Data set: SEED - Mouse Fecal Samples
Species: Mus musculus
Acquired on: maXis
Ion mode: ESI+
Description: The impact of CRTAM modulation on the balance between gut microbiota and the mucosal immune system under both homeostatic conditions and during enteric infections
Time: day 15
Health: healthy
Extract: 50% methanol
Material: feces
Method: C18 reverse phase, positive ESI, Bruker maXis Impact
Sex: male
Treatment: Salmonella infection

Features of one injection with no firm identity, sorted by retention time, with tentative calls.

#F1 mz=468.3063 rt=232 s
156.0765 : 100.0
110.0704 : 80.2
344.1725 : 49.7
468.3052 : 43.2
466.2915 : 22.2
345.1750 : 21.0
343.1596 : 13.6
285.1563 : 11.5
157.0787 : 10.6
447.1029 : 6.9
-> Best ion formula, uncertain: C24H42N3O6+. This scan alone may not settle the call.
Peak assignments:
m/z 110.0704 C5H8N3+
m/z 156.0765 C6H10N3O2+
m/z 285.1563 C14H23NO5+•
m/z 468.3052 precursor

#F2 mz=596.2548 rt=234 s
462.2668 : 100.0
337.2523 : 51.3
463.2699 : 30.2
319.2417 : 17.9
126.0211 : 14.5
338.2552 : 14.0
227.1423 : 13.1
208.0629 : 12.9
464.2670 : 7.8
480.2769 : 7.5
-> [M+H]+ of C26H45NO10S2; a weak lead is 3-Sulfocholyltaurine, CC(CCC(=O)NCCS(=O)(=O)O)C1CCC2C3C(O)CC4CC(OS(=O)(=O)O)CCC4(C)C3CC(O)C12C or something close to it. Class: Steroids and steroid derivatives.
Possible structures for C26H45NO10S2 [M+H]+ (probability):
3-Sulfocholyltaurine, CC(CCC(=O)NCCS(=O)(=O)O)C1CCC2C3C(O)CC4CC(OS(=O)(=O)O)CCC4(C)C3CC(O)C12C: 0.40
CC(CCC(=O)NCCS(=O)(=O)O)C1CCC2C3C(OS(=O)(=O)O)CC4CC(O)CCC4(C)C3CC(O)C12C: 0.13
CC(CCC(=O)NCCS(=O)(=O)O)C1CCC2C3C(OS(=O)(=O)O)C(O)C4CC(O)CCC4(C)C3CCC12C: 0.06
none of these: 0.41
Peak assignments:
m/z 126.0211 C2H8NO3S+
m/z 208.0629 C7H14NO4S+
m/z 227.1423 C16H19O+
m/z 464.2670 C22H42NO7S+

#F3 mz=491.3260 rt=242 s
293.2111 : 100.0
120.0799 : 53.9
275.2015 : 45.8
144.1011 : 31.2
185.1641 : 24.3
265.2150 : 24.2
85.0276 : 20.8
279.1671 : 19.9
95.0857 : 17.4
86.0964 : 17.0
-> Best ion formula, uncertain: C26H43N4O5+.
Peak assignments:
m/z 85.0276 C4H5O2+
m/z 86.0964 C5H12N+
m/z 95.0857 C7H11+
m/z 120.0799 C8H10N+
m/z 144.1011 C7H14NO2+
m/z 185.1641 C10H21N2O+
m/z 265.2150 C17H29O2+
m/z 279.1671 C15H23N2O3+
m/z 293.2111 C18H29O3+

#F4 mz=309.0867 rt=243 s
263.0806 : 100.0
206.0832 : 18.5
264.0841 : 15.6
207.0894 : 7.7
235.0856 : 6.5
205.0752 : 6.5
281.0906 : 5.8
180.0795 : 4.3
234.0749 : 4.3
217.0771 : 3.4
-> Likely Flazin, O=C(O)c1cc2c([nH]c3ccccc32)c(-c2ccc(CO)o2)n1 (C17H12N2O4, [M+H]+). Class: Harmala alkaloids.
Possible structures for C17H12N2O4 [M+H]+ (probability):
Flazin, O=C(O)c1cc2c([nH]c3ccccc32)c(-c2ccc(CO)o2)n1: 0.81
none of these: 0.19
Peak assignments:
m/z 180.0795 C13H10N+
m/z 205.0752 C14H9N2+
m/z 206.0832 C14H10N2+•
m/z 235.0856 C15H11N2O+ loss of C2H2O3
m/z 263.0806 C16H11N2O2+ loss of CH2O2
m/z 281.0906 C16H13N2O3+ loss of CO

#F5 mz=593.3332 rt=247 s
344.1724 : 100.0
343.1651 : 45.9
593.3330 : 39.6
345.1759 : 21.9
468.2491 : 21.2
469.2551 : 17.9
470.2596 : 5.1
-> C33H45N4O6+; most likely C33H44N4O6 as [M+H]+. No structure assigned. Class: Tetrapyrroles and derivatives.
Possible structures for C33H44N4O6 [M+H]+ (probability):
CCC1=C(C)C(Cc2[nH]c(C=C3N=C(CC4NC(=O)C(C)C4CC)C(C)=C3CCC(=O)O)c(CCC(=O)O)c2C)NC1=O (in silico): 0.16
none of these: 0.84
Peak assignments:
m/z 344.1724 C22H22N3O+
m/z 469.2551 C28H37O6+
m/z 593.3330 precursor

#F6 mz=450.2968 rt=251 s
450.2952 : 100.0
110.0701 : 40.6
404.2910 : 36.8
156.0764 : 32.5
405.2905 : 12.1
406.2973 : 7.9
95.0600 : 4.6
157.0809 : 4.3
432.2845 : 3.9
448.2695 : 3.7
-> C24H40N3O5+; most likely C24H39N3O5 as [M+H]+. No structure assigned. Class: Carboxylic acids and derivatives.
Peak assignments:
m/z 95.0600 C5H7N2+
m/z 110.0701 C5H8N3+
m/z 156.0764 C6H10N3O2+
m/z 404.2910 C23H38N3O3+ loss of CH2O2
m/z 432.2845 C24H38N3O4+ loss of H2O
m/z 450.2952 precursor

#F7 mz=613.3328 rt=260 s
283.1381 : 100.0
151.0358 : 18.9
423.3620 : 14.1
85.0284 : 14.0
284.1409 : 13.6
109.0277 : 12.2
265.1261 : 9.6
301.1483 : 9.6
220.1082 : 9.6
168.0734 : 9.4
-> Fragments with one fitting formula: 85.0284 C4H5O2+.

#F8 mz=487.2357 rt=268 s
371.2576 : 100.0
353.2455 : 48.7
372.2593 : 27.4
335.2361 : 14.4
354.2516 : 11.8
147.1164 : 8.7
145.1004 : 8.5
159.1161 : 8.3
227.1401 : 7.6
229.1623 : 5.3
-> Best ion formula, uncertain: C24H39O8S+. Class: Steroids and steroid derivatives.
Possible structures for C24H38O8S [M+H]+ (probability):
CC(CCC(=O)O)C1CCC2C3C(OS(=O)(=O)O)CC4CC(=O)CCC4(C)C3CC(O)C12C: 0.34
CC(CCC(=O)O)C1CCC2C3C(O)C=C4CC(OS(=O)(=O)O)CCC4(C)C3CC(O)C12C (in silico): 0.03
none of these: 0.63
Peak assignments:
m/z 145.1004 C11H13+
m/z 147.1164 C11H15+
m/z 159.1161 C12H15+
m/z 227.1401 C16H19O+
m/z 229.1623 C13H25OS+
m/z 335.2361 C21H35OS+
m/z 371.2576 C21H39O3S+

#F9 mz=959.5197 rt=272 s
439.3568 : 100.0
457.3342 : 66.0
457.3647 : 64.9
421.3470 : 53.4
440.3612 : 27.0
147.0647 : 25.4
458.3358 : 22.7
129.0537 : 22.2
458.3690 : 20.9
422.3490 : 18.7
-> [M+H]+ of C48H78O19; a weak lead is CC1OC(OC2C(OC3C(OC4CCC5(C)C(CCC6(C)C5CC=C5C7CC(C)(CO)CC(O)C7(C)CCC56C)C4(C)CO)OC(C(=O)O)C(O)C3O)OC(CO)C(O)C2O)C(O)C(O)C1O or something close to it.
Possible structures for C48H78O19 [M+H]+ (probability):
CC1OC(OC2C(OC3C(OC4CCC5(C)C(CCC6(C)C5CC=C5C7CC(C)(CO)CC(O)C7(C)CCC56C)C4(C)CO)OC(C(=O)O)C(O)C3O)OC(CO)C(O)C2O)C(O)C(O)C1O: 0.26
soyasaponin A3, CC1OC(OC2C(OC3C(OC4CCC5(C)C(CCC6(C)C5CC=C5C7CC(C)(C)C(O)C(O)C7(C)CCC56C)C4(C)CO)OC(C(=O)O)C(O)C3O)OC(CO)C(O)C2O)C(O)C(O)C1O: 0.11
CC1OC(OC2C(OC3C(OC4CCC5(C)C(CCC6(C)C5CC=C5C7CC(C)(CO)C(C)C(O)C7(C)CCC56C)C4CO)OC(C(=O)O)C(O)C3O)OC(CO)C(O)C2O)C(O)C(O)C1O: 0.05
none of these: 0.58
Peak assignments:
m/z 129.0537 C6H9O3+
m/z 147.0647 C6H11O4+
m/z 439.3568 C30H47O2+
m/z 457.3647 C30H49O3+

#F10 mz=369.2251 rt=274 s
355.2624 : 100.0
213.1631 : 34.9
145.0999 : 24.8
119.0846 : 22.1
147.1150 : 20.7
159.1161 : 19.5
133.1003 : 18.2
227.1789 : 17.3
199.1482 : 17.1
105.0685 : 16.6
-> Ion formula C18H34NaO6+; adduct and structure open. This ion alone may not settle the call.
Peak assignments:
m/z 105.0685 C8H9+
m/z 119.0846 C9H11+
m/z 133.1003 C10H13+
m/z 145.0999 C11H13+
m/z 147.1150 C11H15+
m/z 159.1161 C12H15+
m/z 199.1482 C15H19+
m/z 213.1631 C16H21+
m/z 227.1789 C17H23+

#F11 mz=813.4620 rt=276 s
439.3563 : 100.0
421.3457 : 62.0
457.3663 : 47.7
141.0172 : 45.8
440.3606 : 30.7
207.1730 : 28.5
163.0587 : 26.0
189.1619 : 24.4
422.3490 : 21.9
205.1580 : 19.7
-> [M+H]+ of C42H68O15; a weak lead is Kudzusaponin SA1, CC1(C)CC2C3=CCC4C5(C)CCC(OC6OC(C(=O)O)C(O)C(O)C6OC6OC(CO)C(O)C(O)C6O)C(C)(CO)C5CCC4(C)C3(C)CCC2(C)C(O)C1O or something close to it.
Possible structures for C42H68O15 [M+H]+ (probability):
Kudzusaponin SA1, CC1(C)CC2C3=CCC4C5(C)CCC(OC6OC(C(=O)O)C(O)C(O)C6OC6OC(CO)C(O)C(O)C6O)C(C)(CO)C5CCC4(C)C3(C)CCC2(C)C(O)C1O: 0.35
CC1(CO)CCC2(CO)C(O)CC3(C)C(=CCC4C5(C)CCC(OC6OC(C(=O)O)C(O)C(OC7OC(CO)C(O)C(O)C7O)C6O)C(C)(C)C5CCC43C)C2C1: 0.04
CC1(CO)CC(O)C2(C)CCC3(C)C(=CCC4C5(C)CCC(OC6OC(C(=O)O)C(O)C(O)C6OC6OC(CO)C(O)C(O)C6O)C(C)(CO)C5CCC43C)C2C1: 0.04
none of these: 0.57
Peak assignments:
m/z 141.0172 C6H5O4+
m/z 163.0587 C6H11O5+
m/z 189.1619 C14H21+
m/z 205.1580 C14H21O+
m/z 207.1730 C14H23O+
m/z 421.3457 C30H45O+
m/z 439.3563 C30H47O2+
m/z 457.3663 C30H49O3+

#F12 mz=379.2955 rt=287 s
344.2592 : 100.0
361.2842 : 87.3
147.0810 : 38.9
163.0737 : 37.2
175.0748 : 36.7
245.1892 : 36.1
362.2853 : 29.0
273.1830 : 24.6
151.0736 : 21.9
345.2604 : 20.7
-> Best ion formula, uncertain: C22H39N2O3+.
Peak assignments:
m/z 151.0736 C9H11O2+
m/z 163.0737 C10H11O2+
m/z 175.0748 C11H11O2+
m/z 245.1892 C17H25O+
m/z 361.2842 C22H37N2O2+ loss of H2O

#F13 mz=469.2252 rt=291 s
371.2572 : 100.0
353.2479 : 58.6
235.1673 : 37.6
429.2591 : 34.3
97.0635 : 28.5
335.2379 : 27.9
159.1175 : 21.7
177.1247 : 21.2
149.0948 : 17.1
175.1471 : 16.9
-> Best ion formula, uncertain: C24H37O7S+. Class: Steroids and steroid derivatives.
Peak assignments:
m/z 97.0635 C6H9O+
m/z 149.0948 C10H13O+
m/z 175.1471 C13H19+
m/z 235.1673 C15H23O2+
m/z 335.2379 C21H35OS+
m/z 353.2479 C21H37O2S+
m/z 371.2572 C24H35O3+ loss of H2O4S

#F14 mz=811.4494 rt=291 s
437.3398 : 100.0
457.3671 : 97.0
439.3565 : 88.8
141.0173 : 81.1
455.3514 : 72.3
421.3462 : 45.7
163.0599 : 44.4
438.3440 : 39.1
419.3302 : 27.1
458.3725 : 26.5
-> [M+H]+ of C42H66O15; a weak lead is CC1(C)CCC2(C(=O)O)CCC3(C)C(=CCC4C5(C)CCC(OC6OC(C(=O)O)C(O)C(O)C6OC6OC(CO)C(O)C(O)C6O)C(C)(CO)C5CCC43C)C2C1 or something close to it.
Possible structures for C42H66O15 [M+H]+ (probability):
Azukisaponin III, CC1(C(=O)O)CCC2(C)CCC3(C)C(=CCC4C5(C)CCC(OC6OC(C(=O)O)C(O)C(O)C6OC6OC(CO)C(O)C(O)C6O)C(C)(CO)C5CCC43C)C2C1: 0.08
Spinasaponin B, CC1(C)CCC2(C(=O)O)CCC3(C)C(=CCC4C5(C)CCC(OC6OC(C(=O)O)C(O)C(OC7OC(CO)C(O)C(O)C7O)C6O)C(C)(CO)C5CCC43C)C2C1: 0.05
CC1(C)CCC2(C(=O)O)CCC3(C)C(=CCC4C5(C)CCC(OC6OC(C(=O)O)C(O)C(O)C6OC6OC(CO)C(O)C(O)C6O)C(C)(CO)C5CCC43C)C2C1: 0.03
none of these: 0.84
Peak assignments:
m/z 141.0173 C6H5O4+
m/z 163.0599 C6H11O5+
m/z 419.3302 C30H43O+
m/z 421.3462 C30H45O+
m/z 437.3398 C30H45O2+
m/z 439.3565 C30H47O2+
m/z 455.3514 C30H47O3+
m/z 457.3671 C30H49O3+

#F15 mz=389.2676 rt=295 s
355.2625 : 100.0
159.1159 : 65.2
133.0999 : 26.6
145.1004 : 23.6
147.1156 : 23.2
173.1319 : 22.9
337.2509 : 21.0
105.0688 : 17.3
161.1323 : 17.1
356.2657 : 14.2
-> Ion formula C24H37O4+; adduct and structure open. Class: Steroids and steroid derivatives.
Peak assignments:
m/z 105.0688 C8H9+
m/z 133.0999 C10H13+
m/z 145.1004 C11H13+
m/z 147.1156 C11H15+
m/z 159.1159 C12H15+
m/z 161.1323 C12H17+
m/z 173.1319 C13H17+
